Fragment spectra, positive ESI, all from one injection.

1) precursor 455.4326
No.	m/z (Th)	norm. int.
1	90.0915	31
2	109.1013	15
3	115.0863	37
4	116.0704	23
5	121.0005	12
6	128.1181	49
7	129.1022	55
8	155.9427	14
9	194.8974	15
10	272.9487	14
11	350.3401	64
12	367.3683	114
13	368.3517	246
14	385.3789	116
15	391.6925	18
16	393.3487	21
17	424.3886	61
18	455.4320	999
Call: Fragments with one fitting formula: 129.1022 C6H13N2O+, 128.1181 C6H14N3+, 116.0704 C5H10NO2+, 115.0863 C5H11N2O+, 109.1013 C8H13+, 90.0915 C4H12NO+. Formula candidates: C26H55N4O2+ 0.31. Observed at 4.6 min.

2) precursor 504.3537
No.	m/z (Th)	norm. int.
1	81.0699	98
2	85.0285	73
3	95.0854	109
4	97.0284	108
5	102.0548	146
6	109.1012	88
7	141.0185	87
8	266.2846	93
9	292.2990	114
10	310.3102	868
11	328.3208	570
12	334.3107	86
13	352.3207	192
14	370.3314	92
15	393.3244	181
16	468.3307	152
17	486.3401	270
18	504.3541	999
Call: Ion C26H50NO8+, likely [M+H]+ of C26H49NO8; structure open. Estimated probability 0.81. Observed at 4.5 min.
Peak formulas, by exact mass: 504.3541: C26H50NO8+ precursor; 468.3307: C26H46NO6+ (2 H2O lost); 393.3244: C24H43NO3+•; 370.3314: C22H44NO3+; 352.3207: C22H42NO2+; 334.3107: C22H40NO+; 328.3208: C20H42NO2+; 310.3102: C20H40NO+; 292.2990: C20H38N+; 266.2846: C18H36N+; 141.0185: C6H5O4+; 109.1012: C8H13+; 102.0548: C4H8NO2+; 97.0284: C5H5O2+; 95.0854: C7H11+; 85.0285: C4H5O2+; 81.0699: C6H9+

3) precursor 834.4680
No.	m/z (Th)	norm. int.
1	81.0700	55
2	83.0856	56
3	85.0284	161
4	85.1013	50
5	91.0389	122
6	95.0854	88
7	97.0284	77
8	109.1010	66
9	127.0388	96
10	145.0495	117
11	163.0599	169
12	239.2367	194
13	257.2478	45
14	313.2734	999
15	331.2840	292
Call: Ion C37H72NO19+, likely [M+NH4]+ of C37H68O19; structure open. Class: Glycerolipids. Estimated probability 0.87. Observed at 4.5 min.
Peak formulas, by exact mass: 331.2840: C19H39O4+; 313.2734: C19H37O3+; 257.2478: C16H33O2+; 239.2367: C16H31O+; 163.0599: C6H11O5+; 145.0495: C6H9O4+; 127.0388: C6H7O3+; 109.1010: C8H13+; 97.0284: C5H5O2+; 95.0854: C7H11+; 91.0389: C3H7O3+; 85.1013: C6H13+; 85.0284: C4H5O2+; 83.0856: C6H11+; 81.0700: C6H9+

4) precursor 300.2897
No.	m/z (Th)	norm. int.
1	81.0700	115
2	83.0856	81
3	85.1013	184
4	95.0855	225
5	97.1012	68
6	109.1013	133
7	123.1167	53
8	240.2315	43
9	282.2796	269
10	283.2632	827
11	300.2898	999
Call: [M+H]+ of C18H37NO2; probably Palmitoylethanolamide, CCCCCCCCCCCCCCCC(=O)NCCO or a near isomer. Estimated probability 0.76. Observed at 6.0 min.
Ranked candidates for C18H37NO2 [M+H]+: Palmitoylethanolamide, CCCCCCCCCCCCCCCC(=O)NCCO, p=0.76; 2-aminoethyl hexadecanoate, CCCCCCCCCCCCCCCC(=O)OCCN, p=0.04; other, p=0.20
Peak formulas, by exact mass: 300.2898: C18H38NO2+ precursor; 283.2632: C18H35O2+ (NH3 lost); 282.2796: C18H36NO+ (H2O lost); 240.2315: C15H30NO+ (C3H8O lost); 123.1167: C9H15+; 109.1013: C8H13+; 97.1012: C7H13+; 95.0855: C7H11+; 85.1013: C6H13+; 83.0856: C6H11+; 81.0700: C6H9+

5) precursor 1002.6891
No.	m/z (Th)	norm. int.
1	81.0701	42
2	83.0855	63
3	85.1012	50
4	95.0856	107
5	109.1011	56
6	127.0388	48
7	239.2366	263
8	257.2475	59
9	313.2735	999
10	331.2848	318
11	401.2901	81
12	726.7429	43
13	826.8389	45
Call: Tentative composition C50H100NO18+. Another ion of the same compound would help confirm this. Estimated probability 0.52. Observed at 5.3 min.
Peak formulas, by exact mass: 401.2901: C22H41O6+; 331.2848: C19H39O4+; 313.2735: C19H37O3+; 257.2475: C16H33O2+; 239.2366: C16H31O+; 127.0388: C6H7O3+; 109.1011: C8H13+; 95.0856: C7H11+; 85.1012: C6H13+; 83.0855: C6H11+; 81.0701: C6H9+

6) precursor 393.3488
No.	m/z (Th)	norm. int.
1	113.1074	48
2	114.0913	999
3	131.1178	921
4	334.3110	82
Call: Ion C24H45N2O2+, likely [M+H]+ of C24H44N2O2; structure open. Estimated probability 0.89. Observed at 5.7 min.
Peak formulas, by exact mass: 334.3110: C22H40NO+ (C2H5NO lost); 131.1178: C6H15N2O+; 114.0913: C6H12NO+; 113.1074: C6H13N2+

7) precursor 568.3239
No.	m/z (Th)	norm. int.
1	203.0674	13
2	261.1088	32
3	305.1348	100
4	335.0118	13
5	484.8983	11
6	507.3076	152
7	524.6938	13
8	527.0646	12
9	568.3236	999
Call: Formula candidates: C26H51NO10P+ 0.40; C31H47NNaO7+ 0.21. Observed at 5.1 min.

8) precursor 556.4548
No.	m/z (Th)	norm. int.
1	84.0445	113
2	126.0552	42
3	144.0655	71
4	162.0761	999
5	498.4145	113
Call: Fragments with one fitting formula: 162.0761 C6H12NO4+, 144.0655 C6H10NO3+, 84.0445 C4H6NO+. Observed at 5.9 min.

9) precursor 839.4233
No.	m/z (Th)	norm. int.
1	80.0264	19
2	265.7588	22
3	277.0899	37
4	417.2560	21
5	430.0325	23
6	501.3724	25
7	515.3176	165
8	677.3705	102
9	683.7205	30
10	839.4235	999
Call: Ion C37H68NaO19+, likely [M+Na]+ of C37H68O19; structure open. Class: Glycerolipids. Another ion of the same compound would help confirm this. Estimated probability 0.81. Observed at 4.5 min.
Peak formulas, by exact mass: 839.4235: C37H68NaO19+ precursor; 677.3705: C31H58NaO14+; 515.3176: C25H48NaO9+; 277.0899: C9H18NaO8+; 80.0264: C5H4O+•

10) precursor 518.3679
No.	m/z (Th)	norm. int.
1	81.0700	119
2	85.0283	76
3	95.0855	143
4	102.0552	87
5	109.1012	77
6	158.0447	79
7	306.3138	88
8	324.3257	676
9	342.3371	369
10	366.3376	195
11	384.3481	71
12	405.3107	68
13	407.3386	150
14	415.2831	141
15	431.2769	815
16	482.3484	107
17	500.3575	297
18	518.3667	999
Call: Tentative composition C27H52NO8+. Estimated probability 0.76. Observed at 4.7 min.
Peak formulas, by exact mass: 518.3667: C27H52NO8+ precursor; 500.3575: C27H50NO7+ (H2O lost); 482.3484: C27H48NO6+ (2 H2O lost); 415.2831: C26H39O4+; 407.3386: C25H45NO3+•; 384.3481: C23H46NO3+; 366.3376: C23H44NO2+; 342.3371: C21H44NO2+; 324.3257: C21H42NO+; 158.0447: C6H8NO4+; 109.1012: C8H13+; 102.0552: C4H8NO2+; 95.0855: C7H11+; 85.0283: C4H5O2+; 81.0700: C6H9+

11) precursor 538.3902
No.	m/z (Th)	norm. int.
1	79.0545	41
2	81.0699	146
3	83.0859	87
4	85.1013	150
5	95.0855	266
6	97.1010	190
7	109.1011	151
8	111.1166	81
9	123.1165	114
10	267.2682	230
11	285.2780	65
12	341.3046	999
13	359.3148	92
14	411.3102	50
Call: Fragments with one fitting formula: 123.1165 C9H15+, 111.1166 C8H15+, 109.1011 C8H13+, 97.1010 C7H13+, 95.0855 C7H11+, 85.1013 C6H13+, 83.0859 C6H11+, 81.0699 C6H9+. Formula candidates: C34H52NO4+ 0.44. Observed at 6.2 min.

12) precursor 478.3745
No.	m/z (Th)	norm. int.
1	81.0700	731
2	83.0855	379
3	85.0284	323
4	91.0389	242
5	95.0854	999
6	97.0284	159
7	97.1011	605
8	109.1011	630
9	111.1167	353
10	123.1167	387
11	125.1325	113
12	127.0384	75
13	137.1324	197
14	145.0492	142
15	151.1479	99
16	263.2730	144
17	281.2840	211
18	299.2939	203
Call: Formula candidates: C25H52NO7+ 0.71. Top candidate: [M+NH4]+ of C25H48O7. If C25H52NO7+: fragment formulas: 299.2939 C19H39O2+, 281.2840 C19H37O+, 151.1479 C11H19+, 145.0492 C6H9O4+, 137.1324 C10H17+, 127.0384 C6H7O3+, 125.1325 C9H17+, 123.1167 C9H15+, 111.1167 C8H15+, 109.1011 C8H13+, 97.1011 C7H13+, 97.0284 C5H5O2+, 95.0854 C7H11+, 91.0389 C3H7O3+, 85.0284 C4H5O2+, 83.0855 C6H11+, 81.0700 C6H9+. Observed at 5.6 min.

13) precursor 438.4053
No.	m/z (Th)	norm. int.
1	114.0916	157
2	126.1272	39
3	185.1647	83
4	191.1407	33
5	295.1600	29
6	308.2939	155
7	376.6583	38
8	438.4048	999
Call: Fragments with one fitting formula: 126.1272 C8H16N+, 114.0916 C6H12NO+. Formula candidates: C26H52N3O2+ 0.41. Observed at 4.5 min.

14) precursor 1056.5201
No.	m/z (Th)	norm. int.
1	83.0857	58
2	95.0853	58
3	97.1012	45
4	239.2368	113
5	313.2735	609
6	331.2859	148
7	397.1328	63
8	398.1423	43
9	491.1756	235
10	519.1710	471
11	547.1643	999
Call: Fragments with one fitting formula: 95.0853 C7H11+, 83.0857 C6H11+. Observed at 5.2 min.

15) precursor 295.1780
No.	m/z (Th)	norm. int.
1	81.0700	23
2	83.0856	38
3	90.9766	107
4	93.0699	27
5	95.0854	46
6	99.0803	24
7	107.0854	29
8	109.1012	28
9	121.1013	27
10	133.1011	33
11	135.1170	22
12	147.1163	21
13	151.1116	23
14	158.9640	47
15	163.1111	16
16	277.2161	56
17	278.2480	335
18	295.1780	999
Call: Fragments with one fitting formula: 151.1116 C10H15O+, 147.1163 C11H15+, 135.1170 C10H15+, 133.1011 C10H13+, 121.1013 C9H13+, 109.1012 C8H13+, 107.0854 C8H11+, 99.0803 C6H11O+, 95.0854 C7H11+, 93.0699 C7H9+, 83.0856 C6H11+, 81.0700 C6H9+. Observed at 4.3 min.

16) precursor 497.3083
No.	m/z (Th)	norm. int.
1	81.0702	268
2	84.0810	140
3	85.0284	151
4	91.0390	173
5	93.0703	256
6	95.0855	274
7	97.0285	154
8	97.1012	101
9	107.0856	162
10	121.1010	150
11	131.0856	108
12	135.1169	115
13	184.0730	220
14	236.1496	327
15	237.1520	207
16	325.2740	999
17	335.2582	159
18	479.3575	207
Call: Fragments with one fitting formula: 135.1169 C10H15+, 131.0856 C10H11+, 121.1010 C9H13+, 107.0856 C8H11+, 97.1012 C7H13+, 97.0285 C5H5O2+, 95.0855 C7H11+, 93.0703 C7H9+, 91.0390 C3H7O3+, 85.0284 C4H5O2+, 84.0810 C5H10N+, 81.0702 C6H9+. Observed at 4.7 min.

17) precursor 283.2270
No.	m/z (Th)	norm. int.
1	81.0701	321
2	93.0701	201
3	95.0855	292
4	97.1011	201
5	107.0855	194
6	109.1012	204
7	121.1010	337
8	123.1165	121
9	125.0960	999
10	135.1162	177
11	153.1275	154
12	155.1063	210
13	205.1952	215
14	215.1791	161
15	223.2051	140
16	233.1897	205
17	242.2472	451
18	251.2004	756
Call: Tentatively the lipid FA 16:2;O methyl ester (C17H30O3, [M+H]+). Estimated probability 0.82. Observed at 5.9 min.
Peak formulas, by exact mass: 251.2004: C16H27O2+ (CH4O lost); 233.1897: C16H25O+ (CH6O2 lost); 223.2051: C15H27O+ (C2H4O2 lost); 215.1791: C16H23+ (CH8O3 lost); 205.1952: C15H25+ (C2H6O3 lost); 155.1063: C9H15O2+; 153.1275: C10H17O+; 135.1162: C10H15+; 125.0960: C8H13O+; 123.1165: C9H15+; 121.1010: C9H13+; 109.1012: C8H13+; 107.0855: C8H11+; 97.1011: C7H13+; 95.0855: C7H11+; 93.0701: C7H9+; 81.0701: C6H9+

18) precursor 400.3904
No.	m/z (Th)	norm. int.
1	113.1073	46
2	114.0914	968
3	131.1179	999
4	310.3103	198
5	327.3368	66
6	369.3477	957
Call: Tentative composition C23H50N3O2+. Estimated probability 0.63. Observed at 6.0 min.
Ranked candidates for C23H46N2O2 [M+NH4]+: CCCCCCCCCCCCCCCCC(=O)NCCCCNC(C)=O (in silico), p=0.20; other, p=0.80
Peak formulas, by exact mass: 369.3477: C22H45N2O2+ (CH5N lost); 327.3368: C20H43N2O+ (C3H7NO lost); 310.3103: C20H40NO+ (C3H10N2O lost); 131.1179: C6H15N2O+; 114.0914: C6H12NO+; 113.1073: C6H13N2+

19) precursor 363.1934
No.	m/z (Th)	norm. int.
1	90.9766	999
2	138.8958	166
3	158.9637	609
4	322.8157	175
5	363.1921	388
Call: Composition C19H32KO4+; not identified further. Another ion of the same compound would help confirm this. Observed at 4.9 min.

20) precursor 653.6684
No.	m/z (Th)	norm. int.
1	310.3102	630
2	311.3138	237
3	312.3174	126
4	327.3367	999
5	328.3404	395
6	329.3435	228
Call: Tentative composition C40H85N4O2+. Estimated probability 0.83. Observed at 4.9 min.
Peak formulas, by exact mass: 327.3367: C20H43N2O+; 310.3102: C20H40NO+

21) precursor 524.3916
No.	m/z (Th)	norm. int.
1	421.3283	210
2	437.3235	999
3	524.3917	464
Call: Tentative composition C28H55NNaO6+. A better scan would help confirm this. Estimated probability 0.83. Observed at 5.9 min.
Peak formulas, by exact mass: 524.3917: C28H55NNaO6+ precursor; 437.3235: C24H46NaO5+ (C4H9NO lost); 421.3283: C24H46NaO4+

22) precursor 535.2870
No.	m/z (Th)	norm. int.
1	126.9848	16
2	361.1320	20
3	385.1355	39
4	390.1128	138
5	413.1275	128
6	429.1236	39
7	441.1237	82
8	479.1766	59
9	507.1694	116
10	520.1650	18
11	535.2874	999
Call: Composition C27H44NaO9+; not identified further. Another ion of the same compound would help confirm this. Observed at 4.5 min.

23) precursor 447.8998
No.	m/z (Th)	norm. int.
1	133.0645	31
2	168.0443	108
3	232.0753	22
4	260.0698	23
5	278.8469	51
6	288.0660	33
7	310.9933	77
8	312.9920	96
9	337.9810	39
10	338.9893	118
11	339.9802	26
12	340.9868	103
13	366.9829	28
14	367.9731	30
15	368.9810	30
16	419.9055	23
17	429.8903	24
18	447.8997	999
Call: Precursor loses H2O to 429.8903, CO to 419.9055. Observed at 4.4 min.

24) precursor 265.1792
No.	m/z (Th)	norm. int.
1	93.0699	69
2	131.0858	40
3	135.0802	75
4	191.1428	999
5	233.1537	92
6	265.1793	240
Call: Ion C16H25O3+, likely [M+H]+ of C16H24O3; structure open. Estimated probability 0.77. Observed at 4.7 min.
Peak formulas, by exact mass: 265.1793: C16H25O3+ precursor; 233.1537: C15H21O2+ (CH4O lost); 191.1428: C13H19O+ (C3H6O2 lost); 135.0802: C9H11O+; 131.0858: C10H11+; 93.0699: C7H9+

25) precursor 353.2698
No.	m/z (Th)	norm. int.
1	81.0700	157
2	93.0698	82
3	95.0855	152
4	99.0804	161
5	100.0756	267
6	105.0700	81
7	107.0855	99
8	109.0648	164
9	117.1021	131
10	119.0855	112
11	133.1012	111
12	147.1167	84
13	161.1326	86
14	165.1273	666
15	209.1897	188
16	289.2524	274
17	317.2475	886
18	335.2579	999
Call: Ion C21H37O4+, likely [M+H]+ of C21H36O4; structure open. Estimated probability 0.89. Observed at 5.4 min.
Peak formulas, by exact mass: 335.2579: C21H35O3+ (H2O lost); 317.2475: C21H33O2+ (2 H2O lost); 289.2524: C20H33O+ (CH2O2 + H2O lost); 209.1897: C14H25O+; 165.1273: C11H17O+; 161.1326: C12H17+; 147.1167: C11H15+; 133.1012: C10H13+; 119.0855: C9H11+; 109.0648: C7H9O+; 107.0855: C8H11+; 105.0700: C8H9+; 99.0804: C6H11O+; 95.0855: C7H11+; 93.0698: C7H9+; 81.0700: C6H9+

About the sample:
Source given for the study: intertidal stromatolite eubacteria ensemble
Instrument: Q Exactive
Preparation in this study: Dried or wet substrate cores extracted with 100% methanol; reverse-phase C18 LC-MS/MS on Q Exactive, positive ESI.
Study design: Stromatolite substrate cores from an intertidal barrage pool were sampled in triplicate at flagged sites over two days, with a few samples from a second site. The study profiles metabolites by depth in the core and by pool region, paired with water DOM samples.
Time: day 2
Core depth: top
Method: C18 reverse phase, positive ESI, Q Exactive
Material: stromatolite substrate core
Extract: methanol (100%)
Setting: Lower of pool
Title: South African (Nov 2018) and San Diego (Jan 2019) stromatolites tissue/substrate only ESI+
